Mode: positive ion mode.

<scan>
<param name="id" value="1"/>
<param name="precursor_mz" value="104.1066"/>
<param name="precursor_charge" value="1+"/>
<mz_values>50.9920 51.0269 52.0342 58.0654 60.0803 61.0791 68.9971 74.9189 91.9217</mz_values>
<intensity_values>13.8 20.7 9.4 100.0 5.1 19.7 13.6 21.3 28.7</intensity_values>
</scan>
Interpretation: Composition C5H14NO+; not identified further. A better scan would help confirm this. Much of the strong signal is not assigned to this ion. Elutes at 142 s.

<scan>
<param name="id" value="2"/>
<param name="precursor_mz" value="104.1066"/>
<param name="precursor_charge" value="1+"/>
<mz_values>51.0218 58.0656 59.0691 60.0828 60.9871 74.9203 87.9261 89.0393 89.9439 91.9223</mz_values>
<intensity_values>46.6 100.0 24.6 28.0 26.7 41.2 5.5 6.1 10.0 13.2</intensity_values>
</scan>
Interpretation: Composition C5H14NO+; not identified further. A better scan would help confirm this. Elutes at 143 s.

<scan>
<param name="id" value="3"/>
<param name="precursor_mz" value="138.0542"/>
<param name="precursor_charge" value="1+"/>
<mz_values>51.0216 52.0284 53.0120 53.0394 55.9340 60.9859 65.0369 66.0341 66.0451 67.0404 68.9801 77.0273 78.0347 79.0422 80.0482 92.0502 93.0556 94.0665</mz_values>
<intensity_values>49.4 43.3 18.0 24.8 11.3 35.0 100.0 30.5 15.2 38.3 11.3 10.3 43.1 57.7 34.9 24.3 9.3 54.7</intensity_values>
<ion>"C4H3+ (loss of C3H5NO2)" "" "" "C4H5+ (loss of C3H3NO2)" "" "" "" "C4H4N+ (loss of C3H4O2)" "" "" "" "" "C5H4N+ (loss of C2H4O2)" "" "C5H6N+ (loss of C2H2O2)" "C6H6N+ (loss of CH2O2)" "" "C6H8N+ (loss of CO2)"</ion>
</scan>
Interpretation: Composition C7H8NO2+; not identified further. Estimated probability 1.00. Elutes at 143 s.

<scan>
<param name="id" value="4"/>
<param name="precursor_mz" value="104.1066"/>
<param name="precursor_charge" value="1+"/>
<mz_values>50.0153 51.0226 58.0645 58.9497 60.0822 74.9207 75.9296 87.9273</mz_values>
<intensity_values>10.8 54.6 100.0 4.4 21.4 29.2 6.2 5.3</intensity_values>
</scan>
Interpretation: Composition C5H14NO+; not identified further. Elutes at 145 s.

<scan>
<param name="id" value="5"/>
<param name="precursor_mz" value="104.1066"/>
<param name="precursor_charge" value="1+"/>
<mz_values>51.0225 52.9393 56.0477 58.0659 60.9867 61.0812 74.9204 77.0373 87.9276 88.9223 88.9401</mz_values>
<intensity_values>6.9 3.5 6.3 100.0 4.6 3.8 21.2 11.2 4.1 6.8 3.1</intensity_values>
<ion>"" "" "" "C3H8N+ (loss of C2H6O)" "" "" "" "" "" "" ""</ion>
</scan>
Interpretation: Composition C5H14NO+; not identified further. A better scan would help confirm this. Estimated probability 0.98. Elutes at 146 s.

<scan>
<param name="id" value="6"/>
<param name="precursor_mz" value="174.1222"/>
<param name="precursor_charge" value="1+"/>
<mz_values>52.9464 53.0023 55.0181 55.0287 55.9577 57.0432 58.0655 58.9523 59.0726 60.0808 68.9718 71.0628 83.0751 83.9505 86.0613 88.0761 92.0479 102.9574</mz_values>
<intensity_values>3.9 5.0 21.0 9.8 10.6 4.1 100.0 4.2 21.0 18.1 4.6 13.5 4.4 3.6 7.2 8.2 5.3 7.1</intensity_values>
<ion>"" "C3HO+" "C3H3O+" "C2H3N2+" "" "C2H5N2+" "C3H8N+" "" "" "C3H10N+" "" "" "" "" "C4H8NO+ (loss of C3H8N2O)" "C4H10NO+ (loss of C3H6N2O)" "C6H6N+ (loss of CH10N2O2)" ""</ion>
</scan>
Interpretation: Tentative composition C7H16N3O2+. Estimated probability 0.83. Elutes at 147 s.

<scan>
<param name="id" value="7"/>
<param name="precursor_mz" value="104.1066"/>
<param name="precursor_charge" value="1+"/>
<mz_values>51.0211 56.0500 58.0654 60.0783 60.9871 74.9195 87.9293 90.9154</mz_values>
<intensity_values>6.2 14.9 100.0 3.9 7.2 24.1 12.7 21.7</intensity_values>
<ion>"" "C3H6N+ (loss of C2H8O)" "C3H8N+ (loss of C2H6O)" "" "" "" "" ""</ion>
</scan>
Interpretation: Composition C5H14NO+; not identified further. A better scan would help confirm this. Estimated probability 0.98. Elutes at 148 s.

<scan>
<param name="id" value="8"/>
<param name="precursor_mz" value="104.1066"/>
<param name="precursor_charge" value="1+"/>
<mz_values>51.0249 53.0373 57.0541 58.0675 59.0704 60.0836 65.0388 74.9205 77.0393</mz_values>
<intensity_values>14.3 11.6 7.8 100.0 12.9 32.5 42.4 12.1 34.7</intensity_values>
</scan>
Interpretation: Composition C5H14NO+; not identified further. A better scan would help confirm this. Much of the strong signal is not assigned to this ion. Elutes at 148 s.

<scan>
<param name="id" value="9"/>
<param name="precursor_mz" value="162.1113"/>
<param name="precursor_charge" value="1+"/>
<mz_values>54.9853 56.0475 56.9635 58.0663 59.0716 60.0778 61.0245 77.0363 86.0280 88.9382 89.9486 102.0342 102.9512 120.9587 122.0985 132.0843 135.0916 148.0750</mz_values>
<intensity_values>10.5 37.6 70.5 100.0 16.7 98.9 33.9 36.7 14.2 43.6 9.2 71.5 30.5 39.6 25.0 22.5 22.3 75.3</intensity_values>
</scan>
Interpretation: Composition C7H16NO3+; not identified further. A better scan would help confirm this. Much of the strong signal is not assigned to this ion. Elutes at 149 s.

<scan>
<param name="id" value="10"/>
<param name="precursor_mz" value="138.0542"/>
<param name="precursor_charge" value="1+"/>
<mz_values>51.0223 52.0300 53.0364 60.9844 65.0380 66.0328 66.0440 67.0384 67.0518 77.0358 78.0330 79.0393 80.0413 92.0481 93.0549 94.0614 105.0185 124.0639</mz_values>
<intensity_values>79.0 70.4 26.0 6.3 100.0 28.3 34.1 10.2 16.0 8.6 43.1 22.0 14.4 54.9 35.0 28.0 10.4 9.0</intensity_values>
<ion>"C4H3+ (loss of C3H5NO2)" "" "" "" "C5H5+ (loss of C2H3NO2)" "C4H4N+ (loss of C3H4O2)" "" "" "" "" "C5H4N+ (loss of C2H4O2)" "" "" "C6H6N+ (loss of CH2O2)" "" "" "" ""</ion>
</scan>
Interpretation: [M]+ of C7H8NO2; best candidate, uncertain: Trigonelline, C[n+]1cccc(C(=O)[O-])c1. A better scan would help confirm this. Estimated probability 0.54. Elutes at 150 s.
Ranked candidates: Trigonelline, C[n+]1cccc(C(=O)[O-])c1 as [M]+ 0.54; Homarine, C[n+]1ccccc1C(=O)[O-] as [M+H]+ 0.10; not listed 0.36

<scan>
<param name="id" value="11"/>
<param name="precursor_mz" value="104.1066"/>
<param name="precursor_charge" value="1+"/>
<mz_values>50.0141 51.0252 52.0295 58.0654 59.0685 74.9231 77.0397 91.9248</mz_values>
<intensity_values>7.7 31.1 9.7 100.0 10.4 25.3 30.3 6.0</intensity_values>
<ion>"" "" "" "C3H8N+ dimethyliminium" "" "" "" ""</ion>
</scan>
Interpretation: Likely Choline, C[N+](C)(C)CCO (C5H14NO, [M]+). Likely class: Organonitrogen compounds. A better scan would help confirm this. Estimated probability 0.80. Elutes at 150 s.
Ranked candidates for C5H14NO [M]+: Choline, C[N+](C)(C)CCO 0.80; not listed 0.20

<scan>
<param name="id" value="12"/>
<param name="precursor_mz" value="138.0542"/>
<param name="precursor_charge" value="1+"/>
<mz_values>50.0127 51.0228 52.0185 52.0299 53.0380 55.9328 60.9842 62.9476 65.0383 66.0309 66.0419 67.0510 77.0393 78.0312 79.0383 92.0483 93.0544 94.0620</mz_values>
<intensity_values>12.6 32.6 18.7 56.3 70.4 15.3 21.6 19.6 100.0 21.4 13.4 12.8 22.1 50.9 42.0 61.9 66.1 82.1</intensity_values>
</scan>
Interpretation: Composition C7H8NO2+; not identified further. A better scan would help confirm this. Elutes at 152 s.

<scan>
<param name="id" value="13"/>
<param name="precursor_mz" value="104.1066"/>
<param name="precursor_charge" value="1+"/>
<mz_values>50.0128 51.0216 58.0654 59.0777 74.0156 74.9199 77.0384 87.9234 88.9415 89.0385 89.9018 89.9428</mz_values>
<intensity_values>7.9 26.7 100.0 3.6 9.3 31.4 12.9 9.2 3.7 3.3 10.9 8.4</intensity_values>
<ion>"" "" "C3H8N+ (loss of C2H6O)" "" "" "" "" "" "" "" "" ""</ion>
</scan>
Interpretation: Composition C5H14NO+; not identified further. Likely class: Organonitrogen compounds. A better scan would help confirm this. Estimated probability 0.98. Elutes at 152 s.

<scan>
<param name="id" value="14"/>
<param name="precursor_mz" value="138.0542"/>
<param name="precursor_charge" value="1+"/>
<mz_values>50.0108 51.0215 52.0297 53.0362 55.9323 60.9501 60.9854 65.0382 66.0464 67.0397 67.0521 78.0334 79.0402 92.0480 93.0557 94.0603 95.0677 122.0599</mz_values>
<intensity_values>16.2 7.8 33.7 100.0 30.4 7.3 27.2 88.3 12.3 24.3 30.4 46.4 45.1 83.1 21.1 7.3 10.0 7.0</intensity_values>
<ion>"" "C4H3+ (loss of C3H5NO2)" "" "" "" "" "" "C5H5+ (loss of C2H3NO2)" "" "" "" "C5H4N+ (loss of C2H4O2)" "" "C6H6N+ (loss of CH2O2)" "" "" "" ""</ion>
</scan>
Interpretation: Composition C7H8NO2+; not identified further. Estimated probability 1.00. Elutes at 152 s.

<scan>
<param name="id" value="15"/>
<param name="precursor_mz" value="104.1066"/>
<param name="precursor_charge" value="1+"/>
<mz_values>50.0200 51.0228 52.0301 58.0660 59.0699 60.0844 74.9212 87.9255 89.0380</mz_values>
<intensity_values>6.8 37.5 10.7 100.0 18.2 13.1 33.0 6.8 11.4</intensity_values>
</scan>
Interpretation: Composition C5H14NO+; not identified further. Elutes at 153 s.

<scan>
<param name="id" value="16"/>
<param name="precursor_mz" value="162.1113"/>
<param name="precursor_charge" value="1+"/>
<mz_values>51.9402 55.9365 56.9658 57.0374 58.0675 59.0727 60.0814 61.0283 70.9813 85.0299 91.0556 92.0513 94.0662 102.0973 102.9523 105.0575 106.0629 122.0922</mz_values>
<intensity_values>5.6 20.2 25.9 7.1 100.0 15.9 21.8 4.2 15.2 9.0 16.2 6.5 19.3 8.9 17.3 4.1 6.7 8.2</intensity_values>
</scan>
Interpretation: Tentative composition C7H16NO3+. Much of the strong signal is not assigned to this ion. Elutes at 153 s.

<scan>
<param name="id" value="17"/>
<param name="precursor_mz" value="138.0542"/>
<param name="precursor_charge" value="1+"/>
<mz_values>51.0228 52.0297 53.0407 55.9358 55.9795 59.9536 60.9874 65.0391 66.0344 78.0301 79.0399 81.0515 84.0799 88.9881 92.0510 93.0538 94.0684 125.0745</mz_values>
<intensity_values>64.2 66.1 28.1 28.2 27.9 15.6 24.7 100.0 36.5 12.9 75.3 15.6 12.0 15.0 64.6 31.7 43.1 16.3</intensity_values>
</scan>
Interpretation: Composition C7H8NO2+; not identified further. A better scan would help confirm this. Much of the strong signal is not assigned to this ion. Elutes at 154 s.

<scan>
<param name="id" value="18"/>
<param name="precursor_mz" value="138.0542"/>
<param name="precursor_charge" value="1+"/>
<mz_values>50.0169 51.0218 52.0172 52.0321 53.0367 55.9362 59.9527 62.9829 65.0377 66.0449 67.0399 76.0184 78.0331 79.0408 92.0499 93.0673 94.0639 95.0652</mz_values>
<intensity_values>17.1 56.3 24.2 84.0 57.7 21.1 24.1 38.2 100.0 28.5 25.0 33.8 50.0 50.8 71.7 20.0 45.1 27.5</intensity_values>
<ion>"" "C4H3+ (loss of C3H5NO2)" "C3H2N+ (loss of C4H6O2)" "" "" "" "" "" "C5H5+ (loss of C2H3NO2)" "" "" "" "C5H4N+ (loss of C2H4O2)" "" "C6H6N+ (loss of CH2O2)" "" "C6H8N+ (loss of CO2)" ""</ion>
</scan>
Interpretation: Composition C7H8NO2+; not identified further. Likely class: Pyridines and derivatives. A better scan would help confirm this. Estimated probability 0.98. Elutes at 155 s.

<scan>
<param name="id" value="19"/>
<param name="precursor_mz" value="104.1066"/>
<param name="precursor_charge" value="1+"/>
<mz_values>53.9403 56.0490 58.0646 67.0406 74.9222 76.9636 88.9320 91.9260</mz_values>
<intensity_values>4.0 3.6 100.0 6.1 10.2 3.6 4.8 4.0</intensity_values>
<ion>"" "" "C3H8N+ (loss of C2H6O)" "" "" "" "" ""</ion>
</scan>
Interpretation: Composition C5H14NO+; not identified further. A better scan would help confirm this. Estimated probability 0.98. Elutes at 156 s.

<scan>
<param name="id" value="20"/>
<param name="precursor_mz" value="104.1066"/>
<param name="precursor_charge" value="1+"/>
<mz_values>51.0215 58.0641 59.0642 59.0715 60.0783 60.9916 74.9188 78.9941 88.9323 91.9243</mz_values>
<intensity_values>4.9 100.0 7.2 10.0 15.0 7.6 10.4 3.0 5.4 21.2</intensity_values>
<ion>"" "C3H8N+ (loss of C2H6O)" "" "" "" "" "" "" "" ""</ion>
</scan>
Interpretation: Composition C5H14NO+; not identified further. Likely class: Organonitrogen compounds. A better scan would help confirm this. Estimated probability 0.98. Elutes at 157 s.

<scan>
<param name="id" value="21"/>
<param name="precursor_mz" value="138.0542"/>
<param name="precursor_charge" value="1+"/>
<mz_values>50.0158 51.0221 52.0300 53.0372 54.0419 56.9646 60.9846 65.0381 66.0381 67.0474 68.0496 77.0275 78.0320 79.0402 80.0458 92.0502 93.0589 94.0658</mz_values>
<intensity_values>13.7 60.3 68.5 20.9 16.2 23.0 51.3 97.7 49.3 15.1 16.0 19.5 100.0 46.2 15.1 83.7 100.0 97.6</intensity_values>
<ion>"" "C4H3+ (loss of C3H5NO2)" "" "C4H5+ (loss of C3H3NO2)" "" "" "" "C5H5+ (loss of C2H3NO2)" "" "" "C4H6N+ (loss of C3H2O2)" "" "" "" "" "C6H6N+ (loss of CH2O2)" "" "C6H8N+ (loss of CO2)"</ion>
</scan>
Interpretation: Composition C7H8NO2+; not identified further. Estimated probability 1.00. Elutes at 157 s.

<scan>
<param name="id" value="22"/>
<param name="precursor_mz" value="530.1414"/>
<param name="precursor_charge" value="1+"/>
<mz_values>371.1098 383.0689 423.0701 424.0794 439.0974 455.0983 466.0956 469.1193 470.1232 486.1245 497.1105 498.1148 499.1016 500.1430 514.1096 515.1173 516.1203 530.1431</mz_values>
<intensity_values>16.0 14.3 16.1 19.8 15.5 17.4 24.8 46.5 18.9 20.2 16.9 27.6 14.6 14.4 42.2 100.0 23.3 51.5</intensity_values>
<ion>"C20H19O7+" "" "C22H15O9+" "C25H14NO6+" "" "" "C27H16NO7+ (loss of C2H8O2)" "" "" "" "" "C28H20NO8+ (loss of CH4O)" "C28H19O9+ (loss of CH5N)" "" "C28H20NO9+ (loss of CH4)" "" "" "precursor"</ion>
</scan>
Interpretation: Tentative composition C29H24NO9+. Estimated probability 0.53. Elutes at 159 s.
Ranked candidates for C29H23NO9 [M+H]+: COc1ccc(-c2c3c4cc(OC)c(O)cc4oc(=O)c3n3ccc4c(O)c(OC)c(OC)cc4c23)cc1O 0.14; COc1cc(-c2c3c4cc(OC)c(O)cc4oc(=O)c3n3ccc4c(O)c(OC)c(OC)cc4c23)ccc1O 0.08; not listed 0.78

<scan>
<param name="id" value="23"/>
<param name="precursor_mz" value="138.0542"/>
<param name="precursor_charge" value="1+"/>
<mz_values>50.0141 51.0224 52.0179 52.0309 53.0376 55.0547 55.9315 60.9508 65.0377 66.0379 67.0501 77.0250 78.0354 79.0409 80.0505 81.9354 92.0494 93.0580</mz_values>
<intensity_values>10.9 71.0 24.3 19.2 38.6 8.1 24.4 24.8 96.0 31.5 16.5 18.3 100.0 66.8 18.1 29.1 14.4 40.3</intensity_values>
<ion>"" "C4H3+ (loss of C3H5NO2)" "C3H2N+ (loss of C4H6O2)" "" "C4H5+ (loss of C3H3NO2)" "C4H7+ (loss of C3HNO2)" "" "" "C5H5+ (loss of C2H3NO2)" "" "" "" "" "" "C5H6N+ (loss of C2H2O2)" "" "C6H6N+ (loss of CH2O2)" ""</ion>
</scan>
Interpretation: Composition C7H8NO2+; not identified further. Estimated probability 1.00. Elutes at 160 s.

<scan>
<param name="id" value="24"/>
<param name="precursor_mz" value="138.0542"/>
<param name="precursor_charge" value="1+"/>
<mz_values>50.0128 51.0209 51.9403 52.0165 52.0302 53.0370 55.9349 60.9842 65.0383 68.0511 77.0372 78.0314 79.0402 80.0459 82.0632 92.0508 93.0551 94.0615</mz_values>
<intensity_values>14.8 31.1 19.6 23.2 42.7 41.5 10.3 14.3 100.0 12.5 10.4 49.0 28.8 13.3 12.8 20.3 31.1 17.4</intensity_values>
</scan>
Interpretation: Composition C7H8NO2+; not identified further. A better scan would help confirm this. Elutes at 161 s.

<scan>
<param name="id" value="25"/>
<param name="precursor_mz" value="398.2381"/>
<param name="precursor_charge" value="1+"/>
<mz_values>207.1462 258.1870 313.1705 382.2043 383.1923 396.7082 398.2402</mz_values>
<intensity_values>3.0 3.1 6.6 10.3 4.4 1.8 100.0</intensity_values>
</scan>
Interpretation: Composition C21H33N3NaO3+; not identified further. This ion alone may not settle the call. Elutes at 163 s.

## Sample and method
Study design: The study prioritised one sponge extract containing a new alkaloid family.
This injection: run type: standard; method: UPLC-QTOF MS/MS, Agilent 6545
Dataset: Marine Specimens Lab
Accession: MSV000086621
